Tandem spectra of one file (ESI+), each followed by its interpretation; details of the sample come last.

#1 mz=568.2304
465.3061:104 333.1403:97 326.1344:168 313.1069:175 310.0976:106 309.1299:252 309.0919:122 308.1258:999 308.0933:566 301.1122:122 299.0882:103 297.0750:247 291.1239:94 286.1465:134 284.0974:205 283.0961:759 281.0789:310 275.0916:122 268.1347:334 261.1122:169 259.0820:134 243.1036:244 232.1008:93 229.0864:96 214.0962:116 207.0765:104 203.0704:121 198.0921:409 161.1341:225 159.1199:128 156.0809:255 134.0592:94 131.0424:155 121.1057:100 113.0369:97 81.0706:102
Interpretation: By mass alone: 156.0809 C11H10N+, 81.0706 C6H9+. It comes off at 4.0 min.

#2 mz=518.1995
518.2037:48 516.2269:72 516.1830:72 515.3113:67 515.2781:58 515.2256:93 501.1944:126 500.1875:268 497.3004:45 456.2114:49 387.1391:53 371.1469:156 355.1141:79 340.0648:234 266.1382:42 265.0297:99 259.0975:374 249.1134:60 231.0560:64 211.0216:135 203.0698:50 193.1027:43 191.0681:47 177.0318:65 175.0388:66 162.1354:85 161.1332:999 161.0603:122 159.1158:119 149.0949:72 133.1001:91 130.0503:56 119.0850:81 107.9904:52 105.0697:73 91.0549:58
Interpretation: Candidate ion formulas, none certain: C21H32N3O12+ 0.21. Precursor loses H2O to 500.1875. By mass alone: 161.1332 C12H17+, 130.0503 C5H8NO3+, 119.0850 C9H11+, 105.0697 C8H9+, 91.0549 C7H7+. It comes off at 3.4 min.

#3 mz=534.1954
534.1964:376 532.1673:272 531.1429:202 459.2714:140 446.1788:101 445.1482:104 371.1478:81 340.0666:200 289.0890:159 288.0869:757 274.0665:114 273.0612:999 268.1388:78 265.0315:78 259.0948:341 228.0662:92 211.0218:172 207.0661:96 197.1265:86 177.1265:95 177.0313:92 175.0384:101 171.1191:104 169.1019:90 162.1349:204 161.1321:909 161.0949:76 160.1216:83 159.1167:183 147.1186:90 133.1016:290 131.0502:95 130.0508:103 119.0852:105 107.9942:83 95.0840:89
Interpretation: By mass alone: 169.1019 C13H13+, 161.1321 C12H17+, 159.1167 C12H15+, 133.1016 C10H13+, 119.0852 C9H11+. It comes off at 3.6 min.

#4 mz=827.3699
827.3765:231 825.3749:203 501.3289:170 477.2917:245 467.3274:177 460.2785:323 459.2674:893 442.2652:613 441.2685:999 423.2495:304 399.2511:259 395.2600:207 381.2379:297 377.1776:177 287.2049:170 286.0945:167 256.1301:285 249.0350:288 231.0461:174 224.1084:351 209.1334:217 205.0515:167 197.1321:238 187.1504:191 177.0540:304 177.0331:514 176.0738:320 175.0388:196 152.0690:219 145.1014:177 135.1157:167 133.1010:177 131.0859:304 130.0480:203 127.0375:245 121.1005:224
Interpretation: Best ion formula, uncertain: C38H60NaO18+. Another ion of the same compound would help confirm this. It comes off at 4.0 min.
Peaks:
  121.1005 = C9H13+
  127.0375 = C4H8NaO3+
  131.0859 = C10H11+
  133.1010 = C10H13+
  145.1014 = C11H13+
  175.0388 = C10H7O3+
  177.0540 = C10H9O3+
  197.1321 = C15H17+
  209.1334 = C16H17+
  256.1301 = C13H20O5+•
  377.1776 = C15H30NaO9+
  395.2600 = C26H35O3+
  399.2511 = C23H36NaO4+
  423.2495 = C25H36NaO4+
  441.2685 = C20H41O10+
  460.2785 = C25H41NaO6+•
  501.3289 = C23H49O11+
  827.3765 = C38H60NaO18+ (precursor)

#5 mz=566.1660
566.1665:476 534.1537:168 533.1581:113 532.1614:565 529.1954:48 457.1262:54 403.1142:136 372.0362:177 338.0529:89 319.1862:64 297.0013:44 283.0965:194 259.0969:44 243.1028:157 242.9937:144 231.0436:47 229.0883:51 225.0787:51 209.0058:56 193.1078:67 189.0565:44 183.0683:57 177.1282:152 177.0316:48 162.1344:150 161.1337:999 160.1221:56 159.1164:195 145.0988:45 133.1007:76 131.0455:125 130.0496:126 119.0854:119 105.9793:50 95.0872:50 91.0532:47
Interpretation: By mass alone: 133.1007 C10H13+, 130.0496 C5H8NO3+, 119.0854 C9H11+. It comes off at 3.9 min.

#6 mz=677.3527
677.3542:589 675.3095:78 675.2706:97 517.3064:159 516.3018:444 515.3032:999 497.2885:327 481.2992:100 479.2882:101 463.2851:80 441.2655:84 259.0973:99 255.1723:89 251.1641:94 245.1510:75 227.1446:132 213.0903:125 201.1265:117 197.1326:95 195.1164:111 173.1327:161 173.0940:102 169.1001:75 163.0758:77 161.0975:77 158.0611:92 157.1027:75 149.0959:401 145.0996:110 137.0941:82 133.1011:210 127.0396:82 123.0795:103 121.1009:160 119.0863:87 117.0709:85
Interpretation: Precursor loses C6H12O6 to 497.2885. By mass alone: 173.1327 C13H17+, 133.1011 C10H13+, 127.0396 C6H7O3+, 121.1009 C9H13+, 119.0863 C9H11+. It comes off at 3.5 min.

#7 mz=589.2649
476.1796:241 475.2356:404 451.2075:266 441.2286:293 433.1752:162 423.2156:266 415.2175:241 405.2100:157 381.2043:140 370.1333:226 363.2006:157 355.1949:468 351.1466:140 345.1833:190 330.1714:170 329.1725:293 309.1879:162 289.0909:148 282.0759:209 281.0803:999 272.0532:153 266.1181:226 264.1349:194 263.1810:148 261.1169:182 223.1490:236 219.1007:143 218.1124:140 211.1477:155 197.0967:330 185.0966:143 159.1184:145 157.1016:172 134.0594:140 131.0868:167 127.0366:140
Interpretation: By mass alone: 157.1016 C12H13+. It comes off at 4.9 min.

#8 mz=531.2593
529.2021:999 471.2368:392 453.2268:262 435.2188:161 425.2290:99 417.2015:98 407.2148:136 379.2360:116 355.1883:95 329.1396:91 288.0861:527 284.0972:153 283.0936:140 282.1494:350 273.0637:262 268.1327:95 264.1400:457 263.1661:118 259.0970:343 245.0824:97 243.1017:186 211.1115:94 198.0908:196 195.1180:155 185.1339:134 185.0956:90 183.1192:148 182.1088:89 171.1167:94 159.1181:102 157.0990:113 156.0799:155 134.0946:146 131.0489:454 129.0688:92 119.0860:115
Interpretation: Precursor loses C2H4O2 to 471.2368. By mass alone: 171.1167 C13H15+, 119.0860 C9H11+. It comes off at 3.9 min.

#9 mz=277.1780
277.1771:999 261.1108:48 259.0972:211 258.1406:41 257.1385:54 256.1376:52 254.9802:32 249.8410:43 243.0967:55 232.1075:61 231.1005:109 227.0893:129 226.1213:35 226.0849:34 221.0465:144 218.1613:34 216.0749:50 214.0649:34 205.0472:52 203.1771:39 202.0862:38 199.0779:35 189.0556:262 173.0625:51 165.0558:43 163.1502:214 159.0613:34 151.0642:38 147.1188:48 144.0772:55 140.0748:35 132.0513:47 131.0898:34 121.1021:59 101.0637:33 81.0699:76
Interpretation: Precursor loses C2H2O3 to 203.1771. By mass alone: 81.0699 C6H9+. It comes off at 4.4 min.

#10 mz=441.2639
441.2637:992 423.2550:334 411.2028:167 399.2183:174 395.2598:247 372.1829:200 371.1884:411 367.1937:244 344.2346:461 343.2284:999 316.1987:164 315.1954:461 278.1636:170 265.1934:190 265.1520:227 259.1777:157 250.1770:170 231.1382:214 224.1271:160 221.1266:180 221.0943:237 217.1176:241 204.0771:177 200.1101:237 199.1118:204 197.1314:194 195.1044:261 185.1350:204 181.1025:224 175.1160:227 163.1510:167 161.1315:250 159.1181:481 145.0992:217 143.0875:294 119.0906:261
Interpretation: Composition C27H37O5+; not identified further. It comes off at 5.2 min.

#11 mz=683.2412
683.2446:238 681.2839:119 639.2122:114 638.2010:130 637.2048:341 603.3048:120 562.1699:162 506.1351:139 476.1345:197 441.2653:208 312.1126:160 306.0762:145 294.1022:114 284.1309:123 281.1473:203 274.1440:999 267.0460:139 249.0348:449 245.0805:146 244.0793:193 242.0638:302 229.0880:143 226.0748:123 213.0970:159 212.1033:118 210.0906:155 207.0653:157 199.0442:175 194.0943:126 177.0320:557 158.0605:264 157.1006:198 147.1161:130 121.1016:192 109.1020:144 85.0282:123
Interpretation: Candidate ion formulas, none certain: C29H39N4O15+ 0.12. By mass alone: 121.1016 C9H13+, 109.1020 C8H13+, 85.0282 C4H5O2+. It comes off at 3.5 min.

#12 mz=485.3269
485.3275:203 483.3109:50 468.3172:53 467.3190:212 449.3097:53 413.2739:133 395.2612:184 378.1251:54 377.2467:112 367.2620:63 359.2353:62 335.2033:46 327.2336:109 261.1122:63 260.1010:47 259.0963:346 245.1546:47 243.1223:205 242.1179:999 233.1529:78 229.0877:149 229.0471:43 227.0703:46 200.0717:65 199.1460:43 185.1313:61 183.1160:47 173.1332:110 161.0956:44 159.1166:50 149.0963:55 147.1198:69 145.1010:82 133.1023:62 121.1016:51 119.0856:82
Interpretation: Composition C30H45O5+; not identified further. It comes off at 5.6 min.

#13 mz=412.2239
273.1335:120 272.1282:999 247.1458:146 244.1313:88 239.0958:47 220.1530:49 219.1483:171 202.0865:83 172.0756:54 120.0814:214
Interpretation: Best ion formula, uncertain: C23H30N3O4+. It comes off at 2.9 min.
Peaks:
  120.0814 = C8H10N+
  172.0756 = C11H10NO+
  202.0865 = C12H12NO2+
  272.1282 = C16H18NO3+

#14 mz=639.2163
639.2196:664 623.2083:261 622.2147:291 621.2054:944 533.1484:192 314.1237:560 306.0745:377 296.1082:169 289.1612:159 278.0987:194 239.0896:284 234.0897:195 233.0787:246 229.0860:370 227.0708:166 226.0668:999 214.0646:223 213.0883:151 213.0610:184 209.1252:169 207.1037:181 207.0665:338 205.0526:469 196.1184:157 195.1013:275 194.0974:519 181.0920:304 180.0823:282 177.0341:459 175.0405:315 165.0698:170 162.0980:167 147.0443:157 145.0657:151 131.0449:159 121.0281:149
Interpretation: Precursor loses H2O to 621.2054. It comes off at 3.2 min.

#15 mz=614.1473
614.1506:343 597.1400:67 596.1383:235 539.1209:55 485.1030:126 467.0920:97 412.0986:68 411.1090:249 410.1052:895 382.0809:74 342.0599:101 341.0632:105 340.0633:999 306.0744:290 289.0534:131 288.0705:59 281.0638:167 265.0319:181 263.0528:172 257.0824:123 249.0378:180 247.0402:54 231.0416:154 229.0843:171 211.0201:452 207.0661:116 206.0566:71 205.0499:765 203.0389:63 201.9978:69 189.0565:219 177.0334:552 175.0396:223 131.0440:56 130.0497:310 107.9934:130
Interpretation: Best ion formula, uncertain: C25H32N3O11S2+. It comes off at 2.3 min.
Peaks:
  130.0497 = C5H8NO3+
  175.0396 = C10H7O3+
  201.9978 = C6H4NO7+
  205.0499 = C11H9O4+
  206.0566 = C9H8N3O3+
  207.0661 = C11H11O4+
  229.0843 = C12H11N3O2+•
  249.0378 = C16H9OS+
  257.0824 = C10H15N3O3S+•
  382.0809 = C13H20NO10S+
  467.0920 = C23H19N2O7S+
  485.1030 = C23H21N2O8S+
  596.1383 = C25H30N3O10S2+ (H2O lost)
  614.1506 = C25H32N3O11S2+ (precursor)

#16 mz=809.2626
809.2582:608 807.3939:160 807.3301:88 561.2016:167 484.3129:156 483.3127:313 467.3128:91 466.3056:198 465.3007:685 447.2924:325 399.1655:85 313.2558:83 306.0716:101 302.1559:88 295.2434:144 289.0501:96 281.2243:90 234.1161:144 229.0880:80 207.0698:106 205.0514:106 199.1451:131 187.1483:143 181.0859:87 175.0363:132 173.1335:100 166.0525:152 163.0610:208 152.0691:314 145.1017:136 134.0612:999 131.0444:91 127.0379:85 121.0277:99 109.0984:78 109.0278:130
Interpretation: By mass alone: 145.1017 C11H13+. It comes off at 4.1 min.

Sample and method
Organism: Citrus sinensis
Instrument: maXis 4G
Preparation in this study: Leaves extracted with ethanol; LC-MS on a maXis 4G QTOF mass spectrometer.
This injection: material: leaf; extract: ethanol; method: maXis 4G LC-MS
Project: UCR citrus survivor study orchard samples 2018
